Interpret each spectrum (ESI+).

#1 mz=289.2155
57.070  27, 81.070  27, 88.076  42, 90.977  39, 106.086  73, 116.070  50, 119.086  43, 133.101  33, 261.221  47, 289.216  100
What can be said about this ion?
Losses from the precursor: CO to 261.221. Fragments with one fitting formula: 133.101 C10H13+, 119.086 C9H11+, 88.076 C4H10NO+, 81.070 C6H9+, 57.070 C4H9+. No formula scored well. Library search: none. RT 3.6 min.

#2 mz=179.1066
56.965  41, 57.034  96 "C3H5O+", 58.066  11, 73.029  46 "C3H5O2+", 91.054  9 "C7H7+ (loss of C4H8O2)", 97.991  19, 116.002  15, 119.049  24 "C8H7O+ (loss of C3H8O)", 151.075  23 "C9H11O2+ (loss of C2H4)", 179.106  100 "precursor"
What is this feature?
Ion C11H15O2+, likely [M+H]+ of C11H14O2; structure open. RT 3.6 min.
Structure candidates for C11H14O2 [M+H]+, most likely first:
1-(4-ethoxyphenyl)propan-1-one, CCOc1ccc(C(=O)CC)cc1, p=0.10
none of these, p=0.90

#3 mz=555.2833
81.070  36 "C6H9+", 83.086  28 "C6H11+", 95.086  31 "C7H11+", 97.101  24 "C7H13+", 121.101  48 "C9H13+", 123.117  23 "C9H15+", 135.117  39 "C10H15+", 219.211  81 "C16H27+", 237.221  100 "C16H29O+", 311.257  93 "C19H35O3+"
Identity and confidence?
Ion C25H47O11S+, likely [M+H]+ of C25H46O11S; structure open. Likely class: Glycerolipids. RT 4.0 min.

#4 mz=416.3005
73.029  13 "C3H5O2+", 89.060  19, 137.096  27 "C9H13O+", 149.096  14 "C10H13O+", 233.190  17, 261.185  100, 279.195  18, 335.223  23 "C20H31O4+ (loss of C2H11NO2)", 353.232  75 "C20H33O5+ (loss of C2H9NO)", 354.235  6
Identity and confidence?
Tentative composition C22H42NO6+. This scan alone may not settle the call. RT 3.5 min.

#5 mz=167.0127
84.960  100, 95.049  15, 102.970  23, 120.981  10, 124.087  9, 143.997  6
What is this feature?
Reads as inorganic or metal-containing ion. RT 3.9 min.

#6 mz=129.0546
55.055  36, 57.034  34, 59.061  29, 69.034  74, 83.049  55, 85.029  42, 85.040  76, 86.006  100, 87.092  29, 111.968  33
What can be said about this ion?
Losses from the precursor: CH2O2 to 83.049, C2H4O2 to 69.034, C2H2O3 to 55.055. Fragments with one fitting formula: 85.040 C3H5N2O+, 85.029 C4H5O2+, 83.049 C5H7O+, 69.034 C4H5O+, 59.061 C2H7N2+, 57.034 C3H5O+, 55.055 C4H7+. No formula scored well. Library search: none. RT 3.7 min.

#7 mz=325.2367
67.055  36 "C5H7+", 81.070  49 "C6H9+", 93.070  55 "C7H9+", 95.085  40 "C7H11+", 107.085  33 "C8H11+", 121.101  56 "C9H13+", 135.117  77 "C10H15+", 149.133  52 "C11H17+", 215.180  85 "C16H23+", 233.190  100 "C16H25O+ (loss of C3H8O3)"
What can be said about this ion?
Likely the lipid MG 16:3 (C19H32O4, [M+H]+). RT 3.8 min.

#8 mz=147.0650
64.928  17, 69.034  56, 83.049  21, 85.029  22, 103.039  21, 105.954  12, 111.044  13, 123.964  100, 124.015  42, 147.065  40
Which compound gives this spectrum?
Composition C6H11O4+; not identified further. RT 3.4 min.

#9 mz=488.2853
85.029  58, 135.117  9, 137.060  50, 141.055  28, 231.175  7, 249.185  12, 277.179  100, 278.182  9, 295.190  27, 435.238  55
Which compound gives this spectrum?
Fragments with one fitting formula: 141.055 C7H9O3+, 135.117 C10H15+, 85.029 C4H5O2+. No formula scored well. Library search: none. RT 3.6 min.

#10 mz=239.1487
70.949  4, 73.029  6 "C3H5O2+", 89.060  100 "C4H9O2+", 95.086  5 "C7H11+", 107.071  5 "C4H11O3+", 107.086  4 "C8H11+", 133.086  40 "C6H13O3+", 195.122  16 "C8H19O5+ (loss of C2H4O)", 198.185  6, 239.147  6 "precursor"
What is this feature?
[M+H]+ of C10H22O6, probably pentaethylene glycol, OCCOCCOCCOCCOCCO. Likely class: Organooxygen compounds. RT 3.9 min.
Structure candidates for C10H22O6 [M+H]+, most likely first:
pentaethylene glycol, OCCOCCOCCOCCOCCO, p=0.86
none of these, p=0.14

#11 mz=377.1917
55.055  29 "C4H7+", 56.050  44, 83.049  27 "C5H7O+", 84.045  100, 86.060  33, 115.039  37 "C5H7O3+", 122.109  42, 123.117  72 "C9H15+", 125.096  74 "C8H13O+", 170.118  34
Best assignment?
Tentative composition C19H30NaO6+. This scan alone may not settle the call. RT 3.9 min.

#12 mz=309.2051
81.070  7 "C6H9+", 111.044  13 "C6H7O2+", 137.060  100 "C8H9O2+", 147.117  6 "C11H15+", 161.096  6 "C11H13O+", 203.179  8 "C15H23+", 231.174  13 "C16H23O+ (loss of C2H6O3)", 249.185  13 "C16H25O2+ (loss of C2H4O2)", 277.179  49 "C17H25O3+ (loss of CH4O)", 295.190  18 "C17H27O4+ (loss of CH2)"
What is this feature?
Ion C18H29O4+, likely [M+H]+ of C18H28O4; structure open. RT 4.1 min.

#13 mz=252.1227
80.948  10, 101.993  3, 196.061  74 "C9H10NO4+ (loss of C4H8)", 224.092  77 "C11H14NO4+ (loss of C2H4)", 224.112  4, 252.123  100 "precursor"
Best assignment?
Tentatively CCOC(=O)c1cc(C(=O)OCC)c(C)nc1C (C13H17NO4, [M+H]+). RT 3.6 min.
Structure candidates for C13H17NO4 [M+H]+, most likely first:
CCOC(=O)c1cc(C(=O)OCC)c(C)nc1C, p=0.69
none of these, p=0.31

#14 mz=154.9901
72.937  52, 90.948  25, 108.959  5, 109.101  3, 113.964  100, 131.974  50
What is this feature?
Reads as inorganic or metal-containing ion. RT 3.7 min.

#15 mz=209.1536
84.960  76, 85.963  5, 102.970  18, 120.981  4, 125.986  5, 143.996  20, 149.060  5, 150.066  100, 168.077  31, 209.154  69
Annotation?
Composition C13H21O2+; not identified further. This scan alone may not settle the call. RT 3.6 min.

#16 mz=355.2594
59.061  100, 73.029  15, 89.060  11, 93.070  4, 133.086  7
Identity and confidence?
Tentative formulas, best first: C19H35N2O4+ 0.75. If right, neutral C19H34N2O4, [M+H]+. Assuming C19H35N2O4+: assigned ions: 73.029 C3H5O2+, 59.061 C2H7N2+. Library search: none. RT 3.8 min.

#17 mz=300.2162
81.070  10 "C6H9+", 89.060  100, 91.054  11 "C7H7+", 95.085  16 "C7H11+", 107.086  12 "C8H11+", 119.085  11 "C9H11+", 133.086  58, 149.059  56 "C9H9O2+", 171.117  12 "C13H15+", 283.175  35
Best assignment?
Tentative composition C16H30NO4+. This scan alone may not settle the call. RT 3.4 min.

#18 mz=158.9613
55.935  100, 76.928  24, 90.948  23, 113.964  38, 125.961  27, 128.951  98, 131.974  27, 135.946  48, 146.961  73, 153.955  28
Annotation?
Reads as inorganic or metal-containing ion. RT 3.4 min.

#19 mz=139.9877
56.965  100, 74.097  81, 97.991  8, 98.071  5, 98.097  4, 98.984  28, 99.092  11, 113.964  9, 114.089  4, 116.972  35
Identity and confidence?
Reads as inorganic or metal-containing ion. This scan alone may not settle the call. RT 3.9 min.

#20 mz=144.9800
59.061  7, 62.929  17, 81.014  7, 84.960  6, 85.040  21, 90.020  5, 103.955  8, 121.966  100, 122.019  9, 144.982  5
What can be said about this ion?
No formula scored well. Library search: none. RT 4.1 min.

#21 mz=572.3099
59.061  24, 81.070  35 "C6H9+", 95.086  31 "C7H11+", 109.102  31 "C8H13+", 121.101  53 "C9H13+", 135.117  37 "C10H15+", 219.211  60 "C16H27+", 237.221  100 "C16H29O+", 311.257  87 "C19H35O3+", 329.268  23 "C19H37O4+"
Best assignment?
Likely the lipid SQMG 16:1 (C25H46O11S, [M+NH4]+). RT 4.0 min.

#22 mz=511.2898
131.085  33 "C10H11+", 145.101  38 "C11H13+", 159.117  41 "C12H15+", 169.101  28 "C13H13+", 171.117  28 "C13H15+", 173.133  57 "C13H17+", 183.117  55 "C14H15+", 239.179  80 "C18H23+", 257.190  100 "C18H25O+", 349.237  91 "C21H33O4+"
What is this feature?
Tentatively the lipid MGMG 18:5 (C27H42O9, [M+H]+). RT 3.4 min.

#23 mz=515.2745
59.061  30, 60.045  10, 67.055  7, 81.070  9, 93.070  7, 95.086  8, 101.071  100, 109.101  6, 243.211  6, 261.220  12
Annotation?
Fragments with one fitting formula: 109.101 C8H13+, 101.071 C4H9N2O+, 95.086 C7H11+, 93.070 C7H9+, 81.070 C6H9+, 67.055 C5H7+, 60.045 C2H6NO+, 59.061 C2H7N2+. Tentative formulas, best first: C28H39N2O7+ 0.34. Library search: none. RT 3.9 min.

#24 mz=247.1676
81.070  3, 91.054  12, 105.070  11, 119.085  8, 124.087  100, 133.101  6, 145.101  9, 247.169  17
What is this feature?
Tentative composition C16H23O2+. This scan alone may not settle the call. RT 3.6 min.

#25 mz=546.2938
57.070  16 "C4H9+", 71.086  16 "C5H11+", 81.070  8 "C6H9+", 85.101  9 "C6H13+", 95.086  16 "C7H11+", 109.101  9 "C8H13+", 211.206  29 "C14H27O+", 285.242  100 "C17H33O3+", 286.245  9, 303.252  14 "C17H35O4+"
Which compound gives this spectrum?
Tentatively the lipid SQMG 14:0 (C23H44O11S, [M+NH4]+). RT 3.9 min.

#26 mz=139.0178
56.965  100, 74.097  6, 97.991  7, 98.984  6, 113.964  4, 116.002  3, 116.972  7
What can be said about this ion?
Reads as inorganic or metal-containing ion. RT 3.6 min.

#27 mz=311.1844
57.071  12 "C4H9+", 73.029  17 "C3H5O2+", 89.060  21, 153.055  6 "C8H9O3+", 209.117  100 "C12H17O3+", 210.121  6, 237.112  79 "C13H17O4+ (loss of C4H10O)", 237.135  5, 255.123  18 "C13H19O5+ (loss of C4H8)", 311.185  11 "precursor"
Identity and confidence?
Tentative composition C17H27O5+. This scan alone may not settle the call. RT 3.6 min.

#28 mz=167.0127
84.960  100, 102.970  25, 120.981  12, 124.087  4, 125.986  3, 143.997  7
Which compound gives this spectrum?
Reads as inorganic or metal-containing ion. RT 3.5 min.

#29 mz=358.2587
67.055  3, 109.101  100 "C8H13+", 137.060  4 "C8H9O2+", 143.087  4, 161.096  11 "C11H13O+", 189.091  7 "C12H13O2+", 277.180  11 "C17H25O3+ (loss of C2H11NO2)", 329.020  4
Best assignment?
Composition C19H36NO5+; not identified further. This scan alone may not settle the call. RT 3.5 min.

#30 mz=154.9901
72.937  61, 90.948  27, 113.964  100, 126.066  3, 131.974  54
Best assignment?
Reads as inorganic or metal-containing ion. RT 4.1 min.

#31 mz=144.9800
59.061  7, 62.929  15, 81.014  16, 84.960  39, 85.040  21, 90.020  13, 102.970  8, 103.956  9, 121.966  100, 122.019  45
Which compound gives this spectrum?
Reads as inorganic or metal-containing ion. This scan alone may not settle the call. RT 3.5 min.

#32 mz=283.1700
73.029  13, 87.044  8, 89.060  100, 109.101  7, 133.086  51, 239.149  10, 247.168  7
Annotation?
Fragments with one fitting formula: 109.101 C8H13+, 89.060 C4H9O2+, 87.044 C4H7O2+, 73.029 C3H5O2+. No formula scored well. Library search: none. RT 3.4 min.

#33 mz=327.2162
89.060  94, 95.016  8, 98.985  8, 111.044  12 "C6H7O2+", 133.086  54, 137.060  100 "C8H9O2+", 177.112  8, 277.179  85 "C17H25O3+ (loss of CH6O2)", 295.190  35 "C17H27O4+ (loss of CH4O)", 327.214  12 "precursor"
Identity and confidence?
Ion C18H31O5+, likely [M+H]+ of C18H30O5; structure open. RT 4.1 min.

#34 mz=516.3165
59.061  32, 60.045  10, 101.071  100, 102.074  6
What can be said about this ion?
Fragments with one fitting formula: 101.071 C4H9N2O+, 60.045 C2H6NO+, 59.061 C2H7N2+. Tentative formulas, best first: C27H42N5O5+ 0.10. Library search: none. RT 3.8 min.

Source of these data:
Source given for the study: environmental samples
MS platform: Q Exactive
Preparation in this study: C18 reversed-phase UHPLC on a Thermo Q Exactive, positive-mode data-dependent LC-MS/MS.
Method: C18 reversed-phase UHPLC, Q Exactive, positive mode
Study: EMP 500 Metabolomics
